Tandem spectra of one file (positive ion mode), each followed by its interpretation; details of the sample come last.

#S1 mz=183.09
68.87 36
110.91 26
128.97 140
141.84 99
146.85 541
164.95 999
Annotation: Tentative composition C6H15O6+. The call may need more than this one scan. tR 50.3 min. Collision energy 35.

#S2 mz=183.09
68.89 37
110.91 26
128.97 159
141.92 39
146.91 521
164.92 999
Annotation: Tentative composition C6H15O6+. The call may need more than this one scan. tR 48.6 min. Collision energy 35.

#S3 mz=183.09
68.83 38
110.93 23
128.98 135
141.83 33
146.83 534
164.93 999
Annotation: Tentative composition C6H15O6+. The call may need more than this one scan. tR 48.2 min. Collision energy 35.

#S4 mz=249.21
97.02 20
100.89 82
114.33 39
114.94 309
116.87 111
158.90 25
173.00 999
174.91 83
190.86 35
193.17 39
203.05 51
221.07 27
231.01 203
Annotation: Tentative composition C13H29O4+. The call may need more than this one scan. tR 48.6 min. Collision energy 35.

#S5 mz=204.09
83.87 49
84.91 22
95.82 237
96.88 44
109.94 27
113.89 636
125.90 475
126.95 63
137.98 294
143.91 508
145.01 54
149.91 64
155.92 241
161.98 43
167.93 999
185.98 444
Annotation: Tentative composition C8H14NO5+. The call may need more than this one scan. tR 48.7 min. Collision energy 35.

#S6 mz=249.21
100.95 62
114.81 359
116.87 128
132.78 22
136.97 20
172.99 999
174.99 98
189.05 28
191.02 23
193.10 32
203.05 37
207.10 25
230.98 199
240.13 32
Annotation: Tentative composition C13H29O4+. The call may need more than this one scan. tR 48.8 min. Collision energy 35.

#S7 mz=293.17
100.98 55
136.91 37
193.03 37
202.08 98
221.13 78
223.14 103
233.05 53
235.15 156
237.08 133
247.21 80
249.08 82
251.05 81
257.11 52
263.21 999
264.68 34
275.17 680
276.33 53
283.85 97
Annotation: Tentative composition C17H25O4+. The call may need more than this one scan. tR 50.3 min. Collision energy 35.

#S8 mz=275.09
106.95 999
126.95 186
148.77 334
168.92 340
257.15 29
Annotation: Tentative composition C15H15O5+. The call may need more than this one scan. tR 48.1 min. Collision energy 35.

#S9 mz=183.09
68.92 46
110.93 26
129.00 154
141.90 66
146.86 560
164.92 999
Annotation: Tentative composition C6H15O6+. The call may need more than this one scan. tR 49.9 min. Collision energy 35.

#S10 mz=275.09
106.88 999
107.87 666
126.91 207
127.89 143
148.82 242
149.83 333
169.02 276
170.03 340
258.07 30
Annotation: Tentative composition C15H15O5+. The call may need more than this one scan. tR 48.2 min. Collision energy 35.

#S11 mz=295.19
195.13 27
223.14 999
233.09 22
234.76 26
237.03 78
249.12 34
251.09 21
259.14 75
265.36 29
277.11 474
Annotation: Tentative composition C17H27O4+. The call may need more than this one scan. tR 49.6 min. Collision energy 35.

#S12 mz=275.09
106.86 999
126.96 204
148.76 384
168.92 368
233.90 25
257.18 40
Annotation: Tentative composition C15H15O5+. The call may need more than this one scan. tR 48.7 min. Collision energy 35.

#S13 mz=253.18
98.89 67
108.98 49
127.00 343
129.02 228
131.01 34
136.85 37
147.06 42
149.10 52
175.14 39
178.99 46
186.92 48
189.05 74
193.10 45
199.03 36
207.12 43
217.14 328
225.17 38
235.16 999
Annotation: Tentative composition C15H25O3+. The call may need more than this one scan. tR 50.1 min. Collision energy 35.

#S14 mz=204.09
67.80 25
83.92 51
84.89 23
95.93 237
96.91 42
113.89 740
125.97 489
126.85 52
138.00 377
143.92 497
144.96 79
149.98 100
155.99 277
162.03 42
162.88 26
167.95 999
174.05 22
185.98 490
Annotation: Tentative composition C8H14NO5+. The call may need more than this one scan. tR 49.0 min. Collision energy 35.

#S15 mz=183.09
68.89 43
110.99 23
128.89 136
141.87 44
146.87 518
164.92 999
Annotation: Tentative composition C6H15O6+. The call may need more than this one scan. tR 49.2 min. Collision energy 35.

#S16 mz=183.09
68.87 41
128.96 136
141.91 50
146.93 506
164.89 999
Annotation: Tentative composition C6H15O6+. The call may need more than this one scan. tR 49.3 min. Collision energy 35.

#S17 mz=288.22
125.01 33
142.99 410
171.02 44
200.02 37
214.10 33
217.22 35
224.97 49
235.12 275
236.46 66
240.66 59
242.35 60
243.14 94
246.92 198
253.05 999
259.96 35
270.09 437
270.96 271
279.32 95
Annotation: Tentative composition C15H30NO4+. The call may need more than this one scan. tR 50.4 min. Collision energy 35.

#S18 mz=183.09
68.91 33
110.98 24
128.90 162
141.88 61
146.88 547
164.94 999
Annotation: Tentative composition C6H15O6+. The call may need more than this one scan. tR 49.7 min. Collision energy 35.

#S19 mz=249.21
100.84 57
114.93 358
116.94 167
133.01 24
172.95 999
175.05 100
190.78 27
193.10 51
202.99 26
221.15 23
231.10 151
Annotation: Tentative composition C13H29O4+. The call may need more than this one scan. tR 49.4 min. Collision energy 35.

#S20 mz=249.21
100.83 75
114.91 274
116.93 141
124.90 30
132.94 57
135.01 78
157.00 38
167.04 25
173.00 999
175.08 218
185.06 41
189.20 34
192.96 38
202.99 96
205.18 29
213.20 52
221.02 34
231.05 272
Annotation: Tentative composition C13H29O4+. The call may need more than this one scan. tR 49.7 min. Collision energy 35.

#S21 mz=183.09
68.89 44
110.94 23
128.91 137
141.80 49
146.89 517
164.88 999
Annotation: Tentative composition C6H15O6+. The call may need more than this one scan. tR 48.8 min. Collision energy 35.

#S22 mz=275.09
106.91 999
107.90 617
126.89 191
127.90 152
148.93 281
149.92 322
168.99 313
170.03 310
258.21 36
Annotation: Tentative composition C15H15O5+. The call may need more than this one scan. tR 48.4 min. Collision energy 35.

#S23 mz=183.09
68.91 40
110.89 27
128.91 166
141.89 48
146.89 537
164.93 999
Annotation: Tentative composition C6H15O6+. The call may need more than this one scan. tR 48.1 min. Collision energy 35.

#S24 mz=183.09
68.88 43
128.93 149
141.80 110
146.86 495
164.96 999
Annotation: Tentative composition C6H15O6+. The call may need more than this one scan. tR 50.3 min. Collision energy 35.

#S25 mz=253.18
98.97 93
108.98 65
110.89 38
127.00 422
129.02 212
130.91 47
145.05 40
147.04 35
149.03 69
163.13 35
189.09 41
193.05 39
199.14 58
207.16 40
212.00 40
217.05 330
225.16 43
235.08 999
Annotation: Tentative composition C15H25O3+. The call may need more than this one scan. tR 50.3 min. Collision energy 35.

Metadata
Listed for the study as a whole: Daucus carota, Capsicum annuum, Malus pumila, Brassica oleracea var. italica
Mass spectrometer: LTQ-FT (Thermo Fisher Scientific)
Run details: organism: Malus pumila; tissue: fruit; isolate: KDRI2022_SE62_KP001
Data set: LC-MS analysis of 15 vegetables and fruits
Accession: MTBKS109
